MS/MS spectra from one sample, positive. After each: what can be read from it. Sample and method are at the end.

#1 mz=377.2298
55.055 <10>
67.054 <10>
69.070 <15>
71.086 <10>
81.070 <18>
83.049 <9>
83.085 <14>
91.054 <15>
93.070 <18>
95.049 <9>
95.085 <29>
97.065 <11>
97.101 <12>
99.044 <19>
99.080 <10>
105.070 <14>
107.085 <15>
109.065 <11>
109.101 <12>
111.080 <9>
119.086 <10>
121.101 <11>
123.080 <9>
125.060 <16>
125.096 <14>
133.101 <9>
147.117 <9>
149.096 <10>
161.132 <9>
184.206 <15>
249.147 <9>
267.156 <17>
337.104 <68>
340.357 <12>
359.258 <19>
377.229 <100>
Ion formula probably C20H34NaO5+. A better scan would help confirm this. Elutes at 6.3 min.

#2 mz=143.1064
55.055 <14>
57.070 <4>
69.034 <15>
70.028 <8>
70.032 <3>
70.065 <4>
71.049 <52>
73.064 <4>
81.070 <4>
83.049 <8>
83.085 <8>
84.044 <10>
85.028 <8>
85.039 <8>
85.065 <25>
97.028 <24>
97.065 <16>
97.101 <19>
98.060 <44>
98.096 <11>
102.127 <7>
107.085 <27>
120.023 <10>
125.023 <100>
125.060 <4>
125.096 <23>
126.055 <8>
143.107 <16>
Mass differences fit H2O to 125.096, 2 H2O to 107.085, CH2O2 to 97.101, C2H6O to 97.065. The ion is C8H15O2+. Elutes at 6.3 min.

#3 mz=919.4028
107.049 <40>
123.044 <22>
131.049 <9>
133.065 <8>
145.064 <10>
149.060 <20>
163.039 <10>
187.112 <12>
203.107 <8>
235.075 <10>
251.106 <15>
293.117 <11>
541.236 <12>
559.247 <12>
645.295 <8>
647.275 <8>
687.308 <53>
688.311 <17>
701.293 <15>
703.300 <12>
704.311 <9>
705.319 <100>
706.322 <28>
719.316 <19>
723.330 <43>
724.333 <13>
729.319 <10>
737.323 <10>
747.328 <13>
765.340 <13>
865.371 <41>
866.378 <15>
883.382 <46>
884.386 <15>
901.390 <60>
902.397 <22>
Mass differences fit H2O to 901.390, 2 H2O to 883.382, 3 H2O to 865.371. By mass alone: 123.044 C7H7O2+, 107.049 C7H7O+. Elutes at 6.5 min.

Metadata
Source given for the study: built environment
Instrument: Q Exactive
Preparation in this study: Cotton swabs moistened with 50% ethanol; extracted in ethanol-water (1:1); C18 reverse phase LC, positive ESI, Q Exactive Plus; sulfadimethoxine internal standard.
Extract: 50% ethanol
Method: C18 positive ESI Q Exactive Plus
Setting: teaching building
Material: metal surface swab
Surface location: floor_addIfOfficeOrLab
Title: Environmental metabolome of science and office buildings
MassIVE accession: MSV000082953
